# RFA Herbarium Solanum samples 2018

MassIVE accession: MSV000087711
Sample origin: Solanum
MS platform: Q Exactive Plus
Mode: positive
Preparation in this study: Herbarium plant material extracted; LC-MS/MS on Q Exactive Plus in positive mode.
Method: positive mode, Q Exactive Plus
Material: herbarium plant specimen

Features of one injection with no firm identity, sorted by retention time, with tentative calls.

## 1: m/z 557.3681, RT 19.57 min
57.0704,9% [C4H9+]
69.0702,11% [C5H9+]
71.0497,56% [C4H7O+]
81.0338,38% [C5H5O+]
83.0859,13% [C6H11+]
89.0598,7% [C4H9O2+]
97.1013,12% [C7H13+]
109.0285,86% [C6H5O2+]
111.1169,7% [C8H15+]
121.1011,8% [C9H13+]
127.0389,78% [C6H7O3+]
135.1168,8% [C10H15+]
197.0808,23% [C10H13O4+]
215.0910,29% [C10H15O5+]
237.2208,31% [C16H29O+]
257.1016,12% [C12H17O6+]
285.1316,21%
303.1427,46% [C14H23O7+]
345.1538,100% [C16H25O8+]
469.3152,75% [C26H45O7+]
539.3520,8%
557.3671,27% [precursor]
Interpretation: Tentative composition C30H53O9+. Estimated probability 0.89.

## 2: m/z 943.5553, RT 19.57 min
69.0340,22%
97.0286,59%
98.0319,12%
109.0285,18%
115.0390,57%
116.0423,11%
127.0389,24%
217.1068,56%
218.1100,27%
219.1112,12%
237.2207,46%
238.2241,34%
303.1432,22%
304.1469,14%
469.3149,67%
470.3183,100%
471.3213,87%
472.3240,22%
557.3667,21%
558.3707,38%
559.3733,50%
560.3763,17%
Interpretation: Fragments with one fitting formula: 127.0389 C6H7O3+, 115.0390 C5H7O3+, 109.0285 C6H5O2+, 97.0286 C5H5O2+. No confident formula. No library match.

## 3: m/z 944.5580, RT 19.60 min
69.0340,21% [C4H5O+]
97.0286,66% [C5H5O2+]
98.0318,17%
109.0287,25% [C6H5O2+]
115.0390,68% [C5H7O3+]
116.0424,16%
127.0386,21% [C6H7O3+]
217.1067,59% [C10H17O5+]
218.1101,39%
219.1110,19%
237.2209,46% [C16H29O+]
238.2244,45%
303.1429,14% [C14H23O7+]
304.1457,14% [C21H20O2+•]
469.3151,52% [C26H45O7+]
470.3181,100% [C33H42O2+•]
471.3214,90%
472.3241,57%
557.3722,13% [C33H51NO6+•]
558.3707,42%
559.3735,40%
560.3755,41%
Interpretation: Tentative composition C48H82NO17+. Class: Prenol lipids. Estimated probability 0.55.

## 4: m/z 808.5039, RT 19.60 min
57.0705,18% [C4H9+]
69.0341,6% [C4H5O+]
69.0702,3%
83.0859,4%
85.0651,18% [C5H9O+]
97.0286,12% [C5H5O2+]
97.1012,4%
109.0284,10% [C6H5O2+]
109.1010,3%
115.0390,14% [C5H7O3+]
121.1009,4%
127.0388,6% [C6H7O3+]
191.1796,3%
209.1895,37% [C14H25O+]
217.1066,20% [C10H17O5+]
229.1064,4% [C11H17O5+]
311.2565,4%
331.1733,10%
373.1841,6%
455.2994,100% [C25H43O7+]
469.3163,5% [C26H45O7+]
557.3669,24% [C30H53O9+]
Interpretation: C40H74NO15+; most likely C40H70O15 as [M+NH4]+. No structure assigned. Estimated probability 0.74.

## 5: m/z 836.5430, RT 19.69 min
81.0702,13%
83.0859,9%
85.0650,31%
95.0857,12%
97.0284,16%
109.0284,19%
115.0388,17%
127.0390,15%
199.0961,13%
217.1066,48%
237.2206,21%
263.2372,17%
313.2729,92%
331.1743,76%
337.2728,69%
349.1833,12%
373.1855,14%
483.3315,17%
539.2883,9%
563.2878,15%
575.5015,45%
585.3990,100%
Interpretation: Fragments with one fitting formula: 127.0390 C6H7O3+, 115.0388 C5H7O3+, 109.0284 C6H5O2+, 97.0284 C5H5O2+, 95.0857 C7H11+, 85.0650 C5H9O+, 83.0859 C6H11+, 81.0702 C6H9+. No confident formula. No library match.

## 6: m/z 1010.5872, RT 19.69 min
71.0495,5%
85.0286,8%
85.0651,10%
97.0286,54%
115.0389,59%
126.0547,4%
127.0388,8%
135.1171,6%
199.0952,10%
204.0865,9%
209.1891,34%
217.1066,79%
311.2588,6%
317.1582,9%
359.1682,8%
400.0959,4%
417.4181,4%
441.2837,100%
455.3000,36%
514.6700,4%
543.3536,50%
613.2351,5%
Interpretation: Fragments with one fitting formula: 135.1171 C10H15+, 127.0388 C6H7O3+, 115.0389 C5H7O3+, 97.0286 C5H5O2+, 85.0651 C5H9O+, 85.0286 C4H5O2+. No confident formula. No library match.

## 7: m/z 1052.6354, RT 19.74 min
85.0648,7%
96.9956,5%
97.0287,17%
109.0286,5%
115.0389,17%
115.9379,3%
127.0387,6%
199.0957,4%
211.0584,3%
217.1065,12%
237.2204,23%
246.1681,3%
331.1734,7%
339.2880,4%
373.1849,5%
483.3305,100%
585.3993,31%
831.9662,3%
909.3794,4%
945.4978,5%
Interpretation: Fragments with one fitting formula: 127.0387 C6H7O3+, 115.0389 C5H7O3+, 109.0286 C6H5O2+, 97.0287 C5H5O2+, 85.0648 C5H9O+. No confident formula. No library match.

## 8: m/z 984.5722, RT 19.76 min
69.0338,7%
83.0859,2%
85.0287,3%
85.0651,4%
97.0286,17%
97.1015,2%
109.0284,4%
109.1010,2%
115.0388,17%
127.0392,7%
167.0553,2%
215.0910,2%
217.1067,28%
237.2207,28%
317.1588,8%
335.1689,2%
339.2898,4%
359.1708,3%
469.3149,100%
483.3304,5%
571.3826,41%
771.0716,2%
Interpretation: Fragments with one fitting formula: 127.0392 C6H7O3+, 115.0388 C5H7O3+, 97.0286 C5H5O2+, 69.0338 C4H5O+. No confident formula. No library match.
